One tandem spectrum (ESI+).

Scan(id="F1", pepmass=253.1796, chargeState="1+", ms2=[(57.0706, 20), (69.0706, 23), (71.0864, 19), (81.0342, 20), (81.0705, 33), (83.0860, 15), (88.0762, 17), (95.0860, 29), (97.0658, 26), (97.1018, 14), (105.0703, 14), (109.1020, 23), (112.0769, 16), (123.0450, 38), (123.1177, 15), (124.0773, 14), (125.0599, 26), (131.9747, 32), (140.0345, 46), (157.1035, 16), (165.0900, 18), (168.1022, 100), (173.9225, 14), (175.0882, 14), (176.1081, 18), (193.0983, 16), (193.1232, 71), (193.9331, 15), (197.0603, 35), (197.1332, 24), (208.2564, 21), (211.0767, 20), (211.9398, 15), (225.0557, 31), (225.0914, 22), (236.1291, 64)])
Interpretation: The ion is C15H25O3+. tR 12.1 min.

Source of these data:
Source given for the study: cereal vinegar sediment (food)
Acquired on: Q Exactive HF-X
Preparation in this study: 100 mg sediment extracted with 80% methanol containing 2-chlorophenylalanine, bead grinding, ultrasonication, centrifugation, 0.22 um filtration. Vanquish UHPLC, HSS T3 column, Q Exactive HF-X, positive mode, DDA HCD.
Material: cereal vinegar sediment
Extract: 80% methanol
Method: positive mode, HSS T3, Q Exactive HF-X
Study: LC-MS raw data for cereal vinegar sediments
Keywords: cereal vinegar sediment, LC-MS
Repository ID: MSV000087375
